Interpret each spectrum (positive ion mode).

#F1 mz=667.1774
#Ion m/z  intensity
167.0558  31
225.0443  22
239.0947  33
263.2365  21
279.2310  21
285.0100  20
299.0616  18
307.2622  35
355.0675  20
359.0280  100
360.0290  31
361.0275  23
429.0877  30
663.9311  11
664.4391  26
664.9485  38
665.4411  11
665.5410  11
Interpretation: Reads as siloxane background ion. This scan alone may not settle the call. It comes off at 10.0 min.

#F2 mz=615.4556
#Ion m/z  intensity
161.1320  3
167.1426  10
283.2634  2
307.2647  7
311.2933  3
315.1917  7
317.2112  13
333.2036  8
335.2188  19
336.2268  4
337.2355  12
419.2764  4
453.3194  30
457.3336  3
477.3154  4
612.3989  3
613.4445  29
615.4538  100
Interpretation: Fragments with one fitting formula: 161.1320 C12H17+. It comes off at 9.5 min.

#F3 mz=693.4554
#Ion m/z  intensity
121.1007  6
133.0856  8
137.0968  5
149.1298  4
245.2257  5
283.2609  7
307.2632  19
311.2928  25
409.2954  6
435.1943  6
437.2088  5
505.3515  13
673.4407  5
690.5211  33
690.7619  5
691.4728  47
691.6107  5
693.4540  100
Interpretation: The ion is C37H66NaO10+. This scan alone may not settle the call. It comes off at 9.5 min.

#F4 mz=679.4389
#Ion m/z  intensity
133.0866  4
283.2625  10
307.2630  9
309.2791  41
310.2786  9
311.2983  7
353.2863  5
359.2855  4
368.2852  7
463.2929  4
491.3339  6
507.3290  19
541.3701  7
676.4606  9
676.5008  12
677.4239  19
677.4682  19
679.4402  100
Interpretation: Fragments with one fitting formula: 133.0866 C6H13O3+. It comes off at 9.1 min.

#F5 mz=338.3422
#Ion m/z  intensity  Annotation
83.0860  11  C6H11+
95.0856  6  C7H11+
97.0642  6  C6H9O+
97.1011  8  C7H13+
100.0775  12
107.0860  10  C8H11+
111.0802  6  C7H11O+
114.0940  6
121.1006  6  C9H13+
135.1178  18  C10H15+
142.1218  9  C8H16NO+ loss of C14H28
149.1315  10  C11H17+ loss of C11H27NO
153.1273  9  C10H17O+ loss of C12H27N
256.2630  100  C16H34NO+ loss of C6H10
257.2625  12
303.3044  6  C22H39+ loss of H2O + NH3
321.3123  6
338.3422  28  precursor
Interpretation: C22H44NO+; most likely C22H43NO as [M+H]+. No structure assigned. Class: Fatty Acyls. This scan alone may not settle the call. It comes off at 9.6 min.

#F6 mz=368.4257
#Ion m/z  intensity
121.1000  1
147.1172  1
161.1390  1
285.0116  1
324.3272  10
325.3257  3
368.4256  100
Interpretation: Tentative composition C25H54N+. It comes off at 9.6 min.

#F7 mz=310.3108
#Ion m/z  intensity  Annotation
69.0703  48  C5H9+
81.0711  51
83.0854  90  C6H11+
93.0704  49  C7H9+
95.0847  66  C7H11+
97.0645  41  C6H9O+
97.1020  74  C7H13+
100.0773  65
107.0852  96  C8H11+
109.1015  52  C8H13+
121.1004  80  C9H13+ loss of C11H27NO
125.0972  72  C8H13O+ loss of C12H27N
128.1060  46  C7H14NO+ loss of C13H26
135.1153  96
139.1104  52
149.1326  100  C11H17+ loss of C9H23NO
275.2719  47  C20H35+ loss of H2O + NH3
310.3099  46  precursor
Interpretation: Tentatively the lipid FA 20:1 amide (C20H39NO, [M+H]+). It comes off at 9.0 min.

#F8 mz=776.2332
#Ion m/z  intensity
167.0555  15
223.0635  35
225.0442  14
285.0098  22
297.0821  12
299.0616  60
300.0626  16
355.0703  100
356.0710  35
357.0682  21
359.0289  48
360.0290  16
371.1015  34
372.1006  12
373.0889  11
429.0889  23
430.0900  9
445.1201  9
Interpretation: Reads as siloxane background ion. It comes off at 10.5 min.

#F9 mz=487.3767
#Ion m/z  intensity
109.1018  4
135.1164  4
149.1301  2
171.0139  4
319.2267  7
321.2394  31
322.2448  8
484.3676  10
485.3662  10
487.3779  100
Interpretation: Fragments with one fitting formula: 135.1164 C10H15+, 109.1018 C8H13+. It comes off at 9.5 min.

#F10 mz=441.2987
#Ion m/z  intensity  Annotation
95.0840  5
107.0880  4
109.0998  4
121.0986  4
133.0975  6
171.0049  4
189.0148  5  C8H6NaO4+
315.1547  15  C17H24NaO4+ loss of C9H18
316.1671  5
439.3362  4
441.2978  100  precursor
Interpretation: Tentatively Diisononyl phthalate, CC(C)CCCCCCOC(=O)c1ccccc1C(=O)OCCCCCCC(C)C or a related isomer (C26H42O4, [M+Na]+). It comes off at 10.1 min.
Possible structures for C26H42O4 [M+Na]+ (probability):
- Diisononyl phthalate, CC(C)CCCCCCOC(=O)c1ccccc1C(=O)OCCCCCCC(C)C (0.47)
- bis(4,6-dimethylheptyl) benzene-1,2-dicarboxylate, CC(C)CC(C)CCCOC(=O)c1ccccc1C(=O)OCCCC(C)CC(C)C (0.04)
- none of these (0.49)

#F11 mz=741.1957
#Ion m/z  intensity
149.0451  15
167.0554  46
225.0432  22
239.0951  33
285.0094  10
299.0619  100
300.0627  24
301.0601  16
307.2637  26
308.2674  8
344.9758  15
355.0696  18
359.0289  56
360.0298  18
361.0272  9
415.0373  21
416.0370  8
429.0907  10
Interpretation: Reads as siloxane background ion. It comes off at 10.5 min.

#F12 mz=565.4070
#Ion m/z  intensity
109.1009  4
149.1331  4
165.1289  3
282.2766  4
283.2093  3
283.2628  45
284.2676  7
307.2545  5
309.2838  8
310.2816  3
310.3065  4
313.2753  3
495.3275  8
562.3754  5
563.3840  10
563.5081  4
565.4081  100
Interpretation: Fragments with one fitting formula: 149.1331 C11H17+, 109.1009 C8H13+. It comes off at 9.1 min.

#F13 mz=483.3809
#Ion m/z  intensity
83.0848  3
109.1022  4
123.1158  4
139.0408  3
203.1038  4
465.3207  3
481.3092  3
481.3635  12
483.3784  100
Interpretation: Fragments with one fitting formula: 109.1022 C8H13+, 83.0848 C6H11+. Ranked ion formulas (unconfirmed): C27H51N2O5+ (score 0.18, explains 78%). It comes off at 9.1 min.

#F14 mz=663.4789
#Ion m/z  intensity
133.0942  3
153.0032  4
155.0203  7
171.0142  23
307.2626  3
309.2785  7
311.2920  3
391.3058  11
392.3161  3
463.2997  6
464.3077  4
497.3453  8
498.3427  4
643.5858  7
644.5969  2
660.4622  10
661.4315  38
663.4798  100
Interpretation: Unassigned. It comes off at 9.3 min.

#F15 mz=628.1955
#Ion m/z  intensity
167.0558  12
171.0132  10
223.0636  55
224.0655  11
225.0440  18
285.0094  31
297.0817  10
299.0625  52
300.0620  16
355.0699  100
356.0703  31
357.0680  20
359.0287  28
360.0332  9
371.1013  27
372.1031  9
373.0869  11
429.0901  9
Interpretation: Reads as siloxane background ion. It comes off at 9.5 min.

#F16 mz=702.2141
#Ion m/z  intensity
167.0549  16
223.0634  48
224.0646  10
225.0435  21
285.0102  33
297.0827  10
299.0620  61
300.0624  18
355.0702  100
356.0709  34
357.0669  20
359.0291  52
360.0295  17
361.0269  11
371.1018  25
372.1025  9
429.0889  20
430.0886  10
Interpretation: Reads as siloxane background ion. It comes off at 10.0 min.

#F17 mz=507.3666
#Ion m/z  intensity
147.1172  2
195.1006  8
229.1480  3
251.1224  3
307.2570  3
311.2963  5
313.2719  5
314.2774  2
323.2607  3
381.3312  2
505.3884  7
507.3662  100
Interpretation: Tentative composition C28H52NaO6+. It comes off at 9.6 min.

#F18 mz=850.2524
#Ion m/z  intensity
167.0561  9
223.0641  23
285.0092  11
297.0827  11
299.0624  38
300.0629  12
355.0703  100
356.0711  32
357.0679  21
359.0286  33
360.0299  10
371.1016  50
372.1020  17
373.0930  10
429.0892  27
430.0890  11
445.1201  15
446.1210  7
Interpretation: Reads as siloxane background ion. It comes off at 10.9 min.

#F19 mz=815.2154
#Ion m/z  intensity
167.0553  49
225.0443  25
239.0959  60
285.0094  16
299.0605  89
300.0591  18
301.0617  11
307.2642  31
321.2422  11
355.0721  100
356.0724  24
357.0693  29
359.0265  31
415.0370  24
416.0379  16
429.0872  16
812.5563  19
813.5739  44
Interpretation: Reads as siloxane background ion. It comes off at 11.0 min.

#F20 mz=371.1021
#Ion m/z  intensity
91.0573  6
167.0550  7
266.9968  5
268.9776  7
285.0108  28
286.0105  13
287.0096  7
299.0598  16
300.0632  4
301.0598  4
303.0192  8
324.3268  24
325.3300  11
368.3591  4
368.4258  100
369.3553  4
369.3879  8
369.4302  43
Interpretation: Reads as siloxane background ion. It comes off at 8.9 min.

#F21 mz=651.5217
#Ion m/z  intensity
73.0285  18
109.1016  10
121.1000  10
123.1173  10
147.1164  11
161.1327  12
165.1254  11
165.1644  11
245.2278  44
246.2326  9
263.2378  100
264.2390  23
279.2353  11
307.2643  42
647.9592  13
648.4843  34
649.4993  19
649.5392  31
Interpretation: Fragments with one fitting formula: 165.1644 C12H21+, 161.1327 C12H17+, 147.1164 C11H15+, 123.1173 C9H15+, 109.1016 C8H13+, 73.0285 C3H5O2+. It comes off at 10.6 min.

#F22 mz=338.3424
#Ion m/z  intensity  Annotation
83.0872  39
86.0588  24
95.0867  33
97.1013  57  C7H13+
100.0768  33  C5H10NO+
107.0857  25  C8H11+
111.0817  31
111.1172  55  C8H15+
114.0912  39  C6H12NO+
121.1022  51  C9H13+
125.0967  41  C8H13O+
134.0964  36
135.1175  100  C10H15+
163.1476  28  C12H19+ loss of C10H25NO
184.1722  25
256.2623  60  C16H34NO+ loss of C6H10
321.3136  28  C22H41O+ loss of NH3
338.3460  52
Interpretation: C22H44NO+; most likely C22H43NO as [M+H]+. No structure assigned. Class: Fatty Acyls. It comes off at 9.6 min.

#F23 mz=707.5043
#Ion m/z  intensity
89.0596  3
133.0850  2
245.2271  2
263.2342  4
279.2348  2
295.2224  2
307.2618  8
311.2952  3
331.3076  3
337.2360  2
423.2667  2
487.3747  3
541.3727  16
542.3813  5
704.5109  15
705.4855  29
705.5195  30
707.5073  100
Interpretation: Fragments with one fitting formula: 89.0596 C4H9O2+. It comes off at 9.4 min.

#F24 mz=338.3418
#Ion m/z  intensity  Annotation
114.0936  100
121.1009  47  C9H13+
135.1174  78  C10H15+
142.1218  45  C8H16NO+ loss of C14H28
296.3312  42  C20H42N+ loss of C2H2O
338.3410  47  precursor
Interpretation: C22H44NO+; most likely C22H43NO as [M+H]+. No structure assigned. It comes off at 9.5 min.

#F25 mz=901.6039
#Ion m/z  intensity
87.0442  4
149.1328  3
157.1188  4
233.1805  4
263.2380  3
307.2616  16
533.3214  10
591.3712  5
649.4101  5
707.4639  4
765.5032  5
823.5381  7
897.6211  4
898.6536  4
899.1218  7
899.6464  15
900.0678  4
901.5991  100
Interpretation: Fragments with one fitting formula: 149.1328 C11H17+, 87.0442 C4H7O2+. It comes off at 11.0 min.

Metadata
Acquired on: maXis
Preparation in this study: Standard ethanol extraction; C18 reversed-phase UHPLC, Bruker maXis Impact QTOF, positive polarity LC-MS/MS.
Run type: standard
Method: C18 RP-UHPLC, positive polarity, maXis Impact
Material: standard mix
Study: GFOP - Food - Plate18 fermentedLQ
Keywords: Global FoodOmics, GFOP, food, fermented, liquid, beverage
Accession: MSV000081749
